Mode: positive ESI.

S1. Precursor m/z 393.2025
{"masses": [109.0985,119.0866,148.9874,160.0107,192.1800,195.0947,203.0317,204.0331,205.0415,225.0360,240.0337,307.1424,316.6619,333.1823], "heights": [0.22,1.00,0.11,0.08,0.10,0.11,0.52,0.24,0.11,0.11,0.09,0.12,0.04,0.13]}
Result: Losses from the precursor: C2H4O2 to 333.1823. Formula: undetermined. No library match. RT 3.8 min.

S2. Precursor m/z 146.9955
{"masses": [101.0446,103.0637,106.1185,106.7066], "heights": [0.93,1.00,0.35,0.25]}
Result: Tentative composition C4H4ClN2O2+. A better scan would help confirm this. Much of the strong signal is not assigned to this ion. RT 1.0 min.

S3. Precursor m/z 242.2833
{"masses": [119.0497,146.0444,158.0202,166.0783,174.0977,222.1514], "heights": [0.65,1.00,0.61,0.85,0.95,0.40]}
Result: Tentative composition C16H36N+. Much of the strong signal is not assigned to this ion. RT 3.4 min.

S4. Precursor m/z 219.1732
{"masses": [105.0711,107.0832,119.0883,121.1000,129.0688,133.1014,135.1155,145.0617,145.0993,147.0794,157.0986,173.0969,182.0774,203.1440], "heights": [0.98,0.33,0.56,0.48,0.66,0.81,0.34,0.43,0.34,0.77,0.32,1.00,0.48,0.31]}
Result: Composition C15H23O+; not identified further. Much of the strong signal is not assigned to this ion. RT 2.2 min.

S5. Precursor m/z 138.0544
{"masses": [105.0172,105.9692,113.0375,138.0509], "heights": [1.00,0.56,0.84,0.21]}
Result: Tentative composition C7H8NO2+. Much of the strong signal is not assigned to this ion. RT 1.0 min.

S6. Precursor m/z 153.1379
{"masses": [108.0659,109.0781,111.0919,123.0921,124.0989,125.1064,137.1070,153.1364], "heights": [0.16,0.23,1.00,0.27,0.04,0.16,0.39,0.24], "ion": ["","","C6H11N2+ (loss of C3H6)","C7H11N2+ (loss of C2H6)","","C7H13N2+ (loss of C2H4)","C8H13N2+ (loss of CH4)",""]}
Result: Composition C9H17N2+; not identified further. A better scan would help confirm this. (p = 0.96). RT 4.4 min.

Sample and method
Study design: The study prioritised one sponge extract containing a new alkaloid family.
Run type: standard
Method: UPLC-QTOF MS/MS, Agilent 6545
Study: Marine Specimens Lab
